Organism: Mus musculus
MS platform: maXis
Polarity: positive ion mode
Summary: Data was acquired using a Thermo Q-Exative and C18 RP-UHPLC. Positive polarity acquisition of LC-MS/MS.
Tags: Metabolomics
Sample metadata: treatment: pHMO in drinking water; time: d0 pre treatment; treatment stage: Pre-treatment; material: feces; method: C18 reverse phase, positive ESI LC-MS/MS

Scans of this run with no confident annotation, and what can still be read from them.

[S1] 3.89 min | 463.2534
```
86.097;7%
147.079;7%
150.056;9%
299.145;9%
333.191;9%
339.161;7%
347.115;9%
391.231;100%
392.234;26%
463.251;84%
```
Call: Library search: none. No formula scored well. Fragments with one fitting formula: 86.097 C5H12N+.

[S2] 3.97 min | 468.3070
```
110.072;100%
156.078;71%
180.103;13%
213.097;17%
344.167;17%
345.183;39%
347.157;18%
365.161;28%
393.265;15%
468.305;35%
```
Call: Ion formula probably C24H42N3O6+.

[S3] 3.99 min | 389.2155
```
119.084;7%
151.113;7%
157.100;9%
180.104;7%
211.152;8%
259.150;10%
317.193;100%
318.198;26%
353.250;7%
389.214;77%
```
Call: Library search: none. No formula scored well. Fragments with one fitting formula: 151.113 C10H15O+.

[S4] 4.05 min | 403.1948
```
178.124;10%
191.145;9%
273.169;27% <C12H26NaO5+>
297.168;11% <C14H26NaO5+>
331.173;100% <C14H28NaO7+ loss of C3H4O2>
331.214;9%
332.180;10%
345.188;14%
357.191;10% <C16H30NaO7+ loss of CH2O2>
403.193;79% <C17H32NaO9+ (precursor)>
```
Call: C17H32NaO9+; most likely C17H32O9 as [M+Na]+. No structure assigned. A better scan would help confirm this.
Ranked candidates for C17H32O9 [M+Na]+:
- C=CCOCCOCCOCCOCCOCCOCCOCC(=O)O 0.17
- C=COCCOCCOCCOCCOCCOCCOCCC(=O)O 0.11
- C=CC(=O)OCCOCCOCCOCCOCCOCCOCCO 0.03
- other 0.69

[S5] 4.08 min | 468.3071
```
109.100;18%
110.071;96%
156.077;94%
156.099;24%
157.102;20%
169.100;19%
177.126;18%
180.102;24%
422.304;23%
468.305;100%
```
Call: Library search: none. No formula scored well. Mass differences fit CH2O2 to 422.304. Fragments with one fitting formula: 157.102 C12H13+, 156.077 C6H10N3O2+, 110.071 C5H8N3+. Possible markers: 110.071 (histidine immonium).

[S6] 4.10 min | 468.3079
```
95.062;14%
110.072;61% <C5H8N3+>
111.073;14%
156.077;100% <C6H10N3O2+>
158.105;15%
169.106;15%
180.103;15% <C10H14NO2+>
201.119;15%
365.153;14%
468.307;52% <C24H42N3O6+ (precursor)>
```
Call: C24H42N3O6+; most likely C24H41N3O6 as [M+H]+. No structure assigned.
Ranked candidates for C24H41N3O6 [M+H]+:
- CCCCCCCCC1OOC(CCCCCCCC(=O)NC(Cc2cnc[nH]2)C(=O)O)O1 (in silico) 0.12
- other 0.88

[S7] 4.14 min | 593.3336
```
343.166;48% <C19H23N2O4+>
344.173;100% <C19H24N2O4+•>
345.176;19%
346.178;3%
468.249;17%
469.255;14%
470.258;4%
593.333;31% <C33H45N4O6+ (precursor)>
```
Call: C33H45N4O6+; most likely C33H44N4O6 as [M+H]+. No structure assigned. Class: Tetrapyrroles and derivatives.
Ranked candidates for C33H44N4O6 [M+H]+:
- CCC1=C(C)C(Cc2[nH]c(C=C3N=C(CC4NC(=O)C(C)C4CC)C(C)=C3CCC(=O)O)c(CCC(=O)O)c2C)NC1=O (in silico) 0.16
- other 0.84

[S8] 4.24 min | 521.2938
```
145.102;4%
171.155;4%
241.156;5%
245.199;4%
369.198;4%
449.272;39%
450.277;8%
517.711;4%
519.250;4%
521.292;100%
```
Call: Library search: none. No formula scored well. Fragments with one fitting formula: 145.102 C11H13+.

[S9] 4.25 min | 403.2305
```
273.167;3%
331.210;100% <C15H32NaO6+ loss of C3H4O2>
332.212;14%
333.213;3%
403.230;59% <C18H36NaO8+ (precursor)>
```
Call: C18H36NaO8+; most likely C18H36O8 as [M+Na]+. No structure assigned.
Ranked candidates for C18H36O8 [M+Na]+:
- CC(O)COC(C)COC(C)COC(C)COC(C)COCCC(=O)O 0.30
- CCC(C)COCCOCCOCCOCCOCCOCCC(=O)O 0.12
- CC(O)COC(C)COC(C)COC(C)COC(C)COC(C)C(=O)O (in silico) 0.03
- other 0.55

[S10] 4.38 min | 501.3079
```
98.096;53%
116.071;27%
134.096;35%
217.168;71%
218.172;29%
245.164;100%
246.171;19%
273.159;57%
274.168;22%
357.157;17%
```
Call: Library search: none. No formula scored well. Fragments with one fitting formula: 116.071 C5H10NO2+, 98.096 C6H12N+.

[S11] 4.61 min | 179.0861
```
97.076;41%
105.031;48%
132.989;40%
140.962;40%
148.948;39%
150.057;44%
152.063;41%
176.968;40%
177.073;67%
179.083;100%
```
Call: Ion formula probably C14H11+. A better scan would help confirm this.

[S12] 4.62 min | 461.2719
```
389.251;100% <C18H38NaO7+ loss of C3H4O2>
390.255;19%
391.257;4%
461.273;77% <C21H42NaO9+ (precursor)>
```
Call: C21H42NaO9+; most likely C21H42O9 as [M+Na]+. No structure assigned.
Ranked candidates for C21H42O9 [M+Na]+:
- CC(O)COC(C)COC(C)COC(C)COC(C)COC(C)COCCC(=O)O 0.24
- CC(O)COC(C)COC(C)COC(C)COC(C)COC(C)COC(C)C(=O)O (in silico) 0.11
- other 0.65

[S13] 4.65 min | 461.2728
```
331.210;3%
389.252;100% <C18H38NaO7+ loss of C3H4O2>
390.255;22%
391.257;3%
461.273;76% <C21H42NaO9+ (precursor)>
```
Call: C21H42NaO9+; most likely C21H42O9 as [M+Na]+. No structure assigned.
Ranked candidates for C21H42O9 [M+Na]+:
- CC(O)COC(C)COC(C)COC(C)COC(C)COC(C)COCCC(=O)O 0.24
- CC(O)COC(C)COC(C)COC(C)COC(C)COC(C)COC(C)C(=O)O (in silico) 0.11
- other 0.65

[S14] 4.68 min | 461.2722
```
331.211;2%
389.252;100% <C18H38NaO7+ loss of C3H4O2>
390.256;22%
391.259;3%
461.272;83% <C21H42NaO9+ (precursor)>
```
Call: C21H42NaO9+; most likely C21H42O9 as [M+Na]+. No structure assigned.
Ranked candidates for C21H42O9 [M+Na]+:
- CC(O)COC(C)COC(C)COC(C)COC(C)COC(C)COCCC(=O)O 0.24
- CC(O)COC(C)COC(C)COC(C)COC(C)COC(C)COC(C)C(=O)O (in silico) 0.11
- other 0.65

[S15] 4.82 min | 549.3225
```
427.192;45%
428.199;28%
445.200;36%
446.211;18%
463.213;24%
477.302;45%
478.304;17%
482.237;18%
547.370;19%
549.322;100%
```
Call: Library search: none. No formula scored well.

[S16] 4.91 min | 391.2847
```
131.086;26% <C10H11+>
133.103;29% <C10H13+>
135.118;26% <C10H15+>
147.117;47% <C11H15+>
159.117;56% <C12H15+>
161.133;56% <C12H17+>
199.150;24%
213.163;30%
337.254;44% <C24H33O+ loss of 3 H2O>
355.262;100%
```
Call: C24H39O4+; most likely C24H38O4 as [M+H]+. No structure assigned. Class: Steroids and steroid derivatives.
Ranked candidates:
- CC(CCC(=O)O)C1CCC2C3CC(=O)C4CC(O)CCC4(C)C3CCC12C as [M+H]+ 0.16
- 3beta,7beta-Dihydroxychol-5-en-24-oic Acid, CC(CCC(=O)O)C1CCC2C3C(O)C=C4CC(O)CCC4(C)C3CCC12C as [M+H]+ 0.06
- Muricholic acid, CC(CCC(=O)O)C1CCC2C3C(O)C(O)C4CC(O)CCC4(C)C3CCC12C as [M+H-H2O]+ 0.04
- 12alpha-hydroxy-3-oxo-5beta-cholan-24-oate, CC(CCC(=O)O)C1CCC2C3CCC4CC(=O)CCC4(C)C3CC(O)C12C as [M+H]+ 0.04
- other 0.70

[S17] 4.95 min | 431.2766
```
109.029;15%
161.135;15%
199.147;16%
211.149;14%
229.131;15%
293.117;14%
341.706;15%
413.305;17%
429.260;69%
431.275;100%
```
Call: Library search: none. No formula scored well. Fragments with one fitting formula: 109.029 C6H5O2+.

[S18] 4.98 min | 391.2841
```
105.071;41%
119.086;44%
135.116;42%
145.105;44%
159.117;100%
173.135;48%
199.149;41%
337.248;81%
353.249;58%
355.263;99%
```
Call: The ion is C24H39O4+.

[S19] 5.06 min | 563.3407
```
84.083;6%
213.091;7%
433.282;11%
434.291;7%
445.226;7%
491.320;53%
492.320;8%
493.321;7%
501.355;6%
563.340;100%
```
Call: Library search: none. No formula scored well.

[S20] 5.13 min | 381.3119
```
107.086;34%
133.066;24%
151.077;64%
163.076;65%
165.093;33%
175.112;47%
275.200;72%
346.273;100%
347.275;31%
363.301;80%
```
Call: Ion formula probably C22H41N2O3+. A better scan would help confirm this.

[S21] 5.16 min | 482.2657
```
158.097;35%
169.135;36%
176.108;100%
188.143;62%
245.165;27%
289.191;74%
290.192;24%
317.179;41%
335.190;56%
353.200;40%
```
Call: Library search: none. No formula scored well. Fragments with one fitting formula: 169.135 C9H17N2O+, 158.097 C11H12N+.

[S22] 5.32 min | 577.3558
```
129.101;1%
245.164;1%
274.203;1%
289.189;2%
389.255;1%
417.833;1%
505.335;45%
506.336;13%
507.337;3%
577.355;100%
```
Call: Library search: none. No formula scored well.

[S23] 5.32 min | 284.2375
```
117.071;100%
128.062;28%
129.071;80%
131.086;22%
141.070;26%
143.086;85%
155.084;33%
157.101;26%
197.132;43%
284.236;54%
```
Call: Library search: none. Candidate ion formulas, none certain: C20H30N+, score 0.71. The first would be C20H29N as [M+H]+. If C20H30N+: main product ions: 157.101 C12H13+, 143.086 C11H11+, 141.070 C11H9+, 131.086 C10H11+, 129.071 C10H9+, 117.071 C9H9+.

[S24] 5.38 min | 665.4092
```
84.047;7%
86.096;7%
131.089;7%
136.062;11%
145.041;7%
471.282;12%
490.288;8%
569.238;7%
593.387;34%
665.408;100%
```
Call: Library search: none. No formula scored well. Fragments with one fitting formula: 86.096 C5H12N+. Possible markers: 86.096 (leucine or isoleucine immonium).

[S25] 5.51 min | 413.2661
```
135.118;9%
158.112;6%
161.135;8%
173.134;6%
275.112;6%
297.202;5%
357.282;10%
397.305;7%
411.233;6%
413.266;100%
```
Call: Ion formula probably C24H38NaO4+.

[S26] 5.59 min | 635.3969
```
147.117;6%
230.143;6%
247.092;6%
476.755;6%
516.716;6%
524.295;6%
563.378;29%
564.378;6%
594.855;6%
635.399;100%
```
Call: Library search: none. No formula scored well. Fragments with one fitting formula: 147.117 C11H15+.

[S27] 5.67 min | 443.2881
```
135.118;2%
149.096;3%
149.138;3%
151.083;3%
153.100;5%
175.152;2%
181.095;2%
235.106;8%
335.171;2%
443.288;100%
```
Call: Ion formula probably C24H40N2NaO4+. A better scan would help confirm this.

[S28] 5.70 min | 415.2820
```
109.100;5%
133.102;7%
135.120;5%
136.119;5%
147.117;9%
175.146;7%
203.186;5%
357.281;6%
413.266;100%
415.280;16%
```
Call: C24H40NaO4+; most likely C24H40O4 as [M+Na]+. No structure assigned.

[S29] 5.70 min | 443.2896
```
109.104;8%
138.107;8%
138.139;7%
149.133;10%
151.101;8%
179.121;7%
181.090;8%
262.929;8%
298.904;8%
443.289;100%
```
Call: Ion formula probably C24H40N2NaO4+. A better scan would help confirm this.

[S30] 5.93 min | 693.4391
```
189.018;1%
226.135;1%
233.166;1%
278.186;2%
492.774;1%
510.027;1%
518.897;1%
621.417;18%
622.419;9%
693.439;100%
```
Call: Ion formula probably C33H66NaO13+. This ion alone may not settle the call.
